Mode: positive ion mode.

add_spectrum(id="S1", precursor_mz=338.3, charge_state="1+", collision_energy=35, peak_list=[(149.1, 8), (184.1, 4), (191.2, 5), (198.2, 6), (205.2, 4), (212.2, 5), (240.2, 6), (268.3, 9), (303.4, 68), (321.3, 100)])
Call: Composition C22H44NO+; not identified further. This scan alone may not settle the call. RT 2450 s.

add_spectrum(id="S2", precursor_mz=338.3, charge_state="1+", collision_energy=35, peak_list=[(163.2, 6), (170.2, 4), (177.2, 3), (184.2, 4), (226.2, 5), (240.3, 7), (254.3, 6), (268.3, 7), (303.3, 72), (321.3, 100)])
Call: Composition C22H44NO+; not identified further. This scan alone may not settle the call. RT 2404 s.

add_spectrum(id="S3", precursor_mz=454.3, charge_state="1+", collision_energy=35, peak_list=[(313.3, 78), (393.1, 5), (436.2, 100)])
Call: Ion formula probably C21H45NO7P+. This scan alone may not settle the call. RT 2401 s.

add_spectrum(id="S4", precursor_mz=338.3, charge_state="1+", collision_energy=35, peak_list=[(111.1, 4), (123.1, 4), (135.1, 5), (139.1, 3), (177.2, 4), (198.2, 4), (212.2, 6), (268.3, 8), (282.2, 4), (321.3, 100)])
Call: Composition C22H44NO+; not identified further. This scan alone may not settle the call. RT 2434 s.

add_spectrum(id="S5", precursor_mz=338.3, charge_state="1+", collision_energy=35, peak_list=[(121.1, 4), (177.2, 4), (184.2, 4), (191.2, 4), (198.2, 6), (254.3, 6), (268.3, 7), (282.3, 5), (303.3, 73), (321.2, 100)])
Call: Composition C22H44NO+; not identified further. This scan alone may not settle the call. RT 2424 s.

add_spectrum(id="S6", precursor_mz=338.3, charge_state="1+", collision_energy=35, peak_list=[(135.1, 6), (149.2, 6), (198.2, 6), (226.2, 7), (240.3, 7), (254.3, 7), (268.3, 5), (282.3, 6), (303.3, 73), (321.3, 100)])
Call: Composition C22H44NO+; not identified further. This scan alone may not settle the call. Confidence 0.97. RT 2441 s.

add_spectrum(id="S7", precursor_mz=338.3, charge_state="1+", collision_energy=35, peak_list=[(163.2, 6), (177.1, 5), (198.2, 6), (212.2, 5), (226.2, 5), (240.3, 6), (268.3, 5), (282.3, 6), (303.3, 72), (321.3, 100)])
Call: Composition C22H44NO+; not identified further. This scan alone may not settle the call. RT 2447 s.

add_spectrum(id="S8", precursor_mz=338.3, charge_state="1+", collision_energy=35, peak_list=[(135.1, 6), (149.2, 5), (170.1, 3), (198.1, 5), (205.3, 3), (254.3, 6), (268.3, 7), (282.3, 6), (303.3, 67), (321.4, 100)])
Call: Composition C22H44NO+; not identified further. This scan alone may not settle the call. RT 2444 s.

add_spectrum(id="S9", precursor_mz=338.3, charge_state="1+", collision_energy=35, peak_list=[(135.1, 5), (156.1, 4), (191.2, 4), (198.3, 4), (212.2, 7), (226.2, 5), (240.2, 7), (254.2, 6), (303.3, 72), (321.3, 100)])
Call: Composition C22H44NO+; not identified further. This scan alone may not settle the call. RT 2449 s.

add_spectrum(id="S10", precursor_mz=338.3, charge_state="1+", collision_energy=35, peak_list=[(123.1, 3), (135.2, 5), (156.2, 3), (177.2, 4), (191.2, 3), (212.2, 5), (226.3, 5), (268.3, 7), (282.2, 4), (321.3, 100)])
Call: Composition C22H44NO+; not identified further. This scan alone may not settle the call. RT 2403 s.

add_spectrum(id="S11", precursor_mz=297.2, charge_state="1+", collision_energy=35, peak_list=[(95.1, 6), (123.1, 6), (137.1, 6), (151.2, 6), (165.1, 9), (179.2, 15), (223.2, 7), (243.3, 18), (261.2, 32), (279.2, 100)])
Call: Ion formula probably C18H33O3+. This spectrum alone may not be enough to confirm it. RT 2446 s.

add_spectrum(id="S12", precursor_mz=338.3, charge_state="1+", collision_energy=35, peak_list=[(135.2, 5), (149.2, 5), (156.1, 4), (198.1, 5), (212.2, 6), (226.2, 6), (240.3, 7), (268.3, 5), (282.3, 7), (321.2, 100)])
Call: Composition C22H44NO+; not identified further. This scan alone may not settle the call. RT 2431 s.

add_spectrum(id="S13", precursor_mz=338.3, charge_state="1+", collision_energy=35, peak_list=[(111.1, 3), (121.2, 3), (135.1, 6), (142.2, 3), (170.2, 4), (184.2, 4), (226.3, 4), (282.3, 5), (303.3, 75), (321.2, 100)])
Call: Composition C22H44NO+; not identified further. This scan alone may not settle the call. RT 2426 s.

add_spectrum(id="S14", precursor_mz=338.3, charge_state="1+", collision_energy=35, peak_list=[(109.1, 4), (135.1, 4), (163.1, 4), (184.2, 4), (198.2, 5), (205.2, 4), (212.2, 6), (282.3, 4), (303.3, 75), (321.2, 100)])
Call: Composition C22H44NO+; not identified further. This scan alone may not settle the call. RT 2452 s.

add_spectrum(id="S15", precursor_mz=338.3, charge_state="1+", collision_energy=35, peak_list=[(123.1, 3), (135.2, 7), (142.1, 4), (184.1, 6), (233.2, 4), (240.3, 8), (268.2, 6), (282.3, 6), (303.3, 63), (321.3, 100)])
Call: Composition C22H44NO+; not identified further. This scan alone may not settle the call. RT 2432 s.

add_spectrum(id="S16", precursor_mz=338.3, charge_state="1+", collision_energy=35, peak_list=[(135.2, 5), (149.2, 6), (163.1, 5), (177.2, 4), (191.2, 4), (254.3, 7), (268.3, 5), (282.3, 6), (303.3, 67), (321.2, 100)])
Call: Composition C22H44NO+; not identified further. This scan alone may not settle the call. RT 2442 s.

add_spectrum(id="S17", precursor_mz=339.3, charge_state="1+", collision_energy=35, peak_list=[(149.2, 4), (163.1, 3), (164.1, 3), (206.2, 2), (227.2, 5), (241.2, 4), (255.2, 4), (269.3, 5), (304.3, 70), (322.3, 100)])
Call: Ion formula probably C22H44NO+. What was isolated is the M+1 isotope of that ion. RT 2435 s.

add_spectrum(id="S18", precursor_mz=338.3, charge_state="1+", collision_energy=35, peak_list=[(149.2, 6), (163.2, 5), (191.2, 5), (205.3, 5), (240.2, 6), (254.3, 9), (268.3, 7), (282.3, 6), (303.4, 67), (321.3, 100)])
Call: Composition C22H44NO+; not identified further. This scan alone may not settle the call. RT 2445 s.

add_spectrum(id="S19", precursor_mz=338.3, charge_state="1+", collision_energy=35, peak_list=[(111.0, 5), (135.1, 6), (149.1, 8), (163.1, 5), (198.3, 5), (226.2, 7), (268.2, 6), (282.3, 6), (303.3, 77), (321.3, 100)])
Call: Composition C22H44NO+; not identified further. This scan alone may not settle the call. RT 2429 s.

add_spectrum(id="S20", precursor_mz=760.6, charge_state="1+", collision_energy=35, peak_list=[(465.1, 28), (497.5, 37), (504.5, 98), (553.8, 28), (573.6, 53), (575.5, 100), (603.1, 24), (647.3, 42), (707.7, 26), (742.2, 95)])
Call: Ion formula probably C42H83NO8P+. This scan alone may not settle the call. RT 2449 s.

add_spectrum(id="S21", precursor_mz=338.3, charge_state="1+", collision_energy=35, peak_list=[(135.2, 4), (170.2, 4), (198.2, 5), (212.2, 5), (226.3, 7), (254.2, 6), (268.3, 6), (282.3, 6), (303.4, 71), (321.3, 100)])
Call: Composition C22H44NO+; not identified further. This scan alone may not settle the call. RT 2427 s.

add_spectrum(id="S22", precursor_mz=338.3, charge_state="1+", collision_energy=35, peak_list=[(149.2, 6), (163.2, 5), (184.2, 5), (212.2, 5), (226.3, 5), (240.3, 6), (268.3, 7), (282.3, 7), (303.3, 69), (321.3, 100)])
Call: Composition C22H44NO+; not identified further. This scan alone may not settle the call. RT 2401 s.

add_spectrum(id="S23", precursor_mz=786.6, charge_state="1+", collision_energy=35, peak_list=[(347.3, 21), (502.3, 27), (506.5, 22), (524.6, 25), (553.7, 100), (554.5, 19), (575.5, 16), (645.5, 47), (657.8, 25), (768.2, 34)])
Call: Ion formula probably C44H85NO8P+. RT 2418 s.

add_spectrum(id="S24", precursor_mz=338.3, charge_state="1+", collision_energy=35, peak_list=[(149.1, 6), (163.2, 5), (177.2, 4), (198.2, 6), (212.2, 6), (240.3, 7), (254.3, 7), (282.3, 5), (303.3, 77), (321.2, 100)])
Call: Composition C22H44NO+; not identified further. This scan alone may not settle the call. RT 2437 s.

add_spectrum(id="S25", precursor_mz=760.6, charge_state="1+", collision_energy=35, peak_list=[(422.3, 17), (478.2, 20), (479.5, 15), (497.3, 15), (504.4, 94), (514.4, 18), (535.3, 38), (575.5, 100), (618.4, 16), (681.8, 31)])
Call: Ion formula probably C42H83NO8P+. RT 2451 s.

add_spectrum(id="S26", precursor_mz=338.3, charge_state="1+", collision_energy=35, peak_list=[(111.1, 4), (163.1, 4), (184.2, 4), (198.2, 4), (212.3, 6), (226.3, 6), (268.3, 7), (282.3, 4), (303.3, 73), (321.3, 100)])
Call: Composition C22H44NO+; not identified further. This scan alone may not settle the call. RT 2439 s.

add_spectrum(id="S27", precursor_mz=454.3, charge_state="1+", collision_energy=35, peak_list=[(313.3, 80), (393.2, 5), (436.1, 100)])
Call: Ion formula probably C21H45NO7P+. This scan alone may not settle the call. RT 2404 s.

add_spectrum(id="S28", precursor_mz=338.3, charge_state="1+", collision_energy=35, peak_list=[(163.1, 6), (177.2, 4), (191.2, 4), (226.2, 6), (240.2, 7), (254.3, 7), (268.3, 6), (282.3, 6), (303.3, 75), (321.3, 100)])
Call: Composition C22H44NO+; not identified further. This scan alone may not settle the call. RT 2408 s.

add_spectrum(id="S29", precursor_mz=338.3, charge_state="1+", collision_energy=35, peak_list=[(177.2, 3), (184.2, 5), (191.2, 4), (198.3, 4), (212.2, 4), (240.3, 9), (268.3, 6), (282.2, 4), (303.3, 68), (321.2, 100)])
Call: Composition C22H44NO+; not identified further. This scan alone may not settle the call. RT 2436 s.

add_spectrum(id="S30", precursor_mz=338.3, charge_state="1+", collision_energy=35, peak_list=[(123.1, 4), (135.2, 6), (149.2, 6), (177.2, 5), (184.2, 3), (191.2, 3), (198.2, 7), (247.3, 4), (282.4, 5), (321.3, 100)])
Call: Composition C22H44NO+; not identified further. This scan alone may not settle the call. RT 2406 s.

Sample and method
Listed for the study as a whole: Solanum lycopersicum, Solanum peruvianum, Solanum pennellii, Solanum galapagense
Instrument: LTQ-FT (Thermo Fisher Scientific)
Run details: organism: Solanum habrochaites; tissue: fruit; cultivar: LA1777
Data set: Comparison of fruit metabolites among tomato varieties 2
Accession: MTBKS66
